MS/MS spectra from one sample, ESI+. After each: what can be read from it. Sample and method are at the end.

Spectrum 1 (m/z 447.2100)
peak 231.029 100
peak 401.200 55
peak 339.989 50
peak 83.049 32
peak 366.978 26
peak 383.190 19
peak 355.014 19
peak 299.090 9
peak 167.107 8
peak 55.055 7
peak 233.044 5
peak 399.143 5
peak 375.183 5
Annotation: Fragments with one fitting formula: 83.049 C5H7O+, 55.055 C4H7+. It comes off at 512 s.

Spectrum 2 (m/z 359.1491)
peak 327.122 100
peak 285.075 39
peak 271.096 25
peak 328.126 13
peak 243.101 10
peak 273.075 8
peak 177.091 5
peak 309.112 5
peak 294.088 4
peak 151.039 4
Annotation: Tentatively Aspergillusether B, CC=C(C)c1cc(O)c(C)c(O)c1Oc1cc(O)cc(C)c1C(=O)OC (C20H22O6, [M+H]+). (p = 0.62). It comes off at 513 s.
Annotated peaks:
  327.122 C19H19O5+
  309.112 C19H17O4+
  285.075 C16H13O5+
  273.075 C15H13O5+
  271.096 C16H15O4+
  243.101 C15H15O3+
  177.091 C11H13O2+
  151.039 C8H7O3+
Candidates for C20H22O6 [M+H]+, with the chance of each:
  Aspergillusether B, CC=C(C)c1cc(O)c(C)c(O)c1Oc1cc(O)cc(C)c1C(=O)OC: 0.62
  none of these: 0.38

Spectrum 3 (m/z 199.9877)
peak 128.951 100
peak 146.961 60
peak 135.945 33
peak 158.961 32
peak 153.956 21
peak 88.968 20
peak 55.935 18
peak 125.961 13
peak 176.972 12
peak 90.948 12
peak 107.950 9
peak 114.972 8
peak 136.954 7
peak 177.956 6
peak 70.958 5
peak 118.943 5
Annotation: Reads as inorganic or metal-containing ion. (p = 0.80). It comes off at 513 s.

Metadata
Mass spectrometer: Q-Exactive plus
Sample metadata: material: NIH standard mixture; run type: standard; method: MS1 resolution 17K, TOP8; dose: concentration level 1
Study: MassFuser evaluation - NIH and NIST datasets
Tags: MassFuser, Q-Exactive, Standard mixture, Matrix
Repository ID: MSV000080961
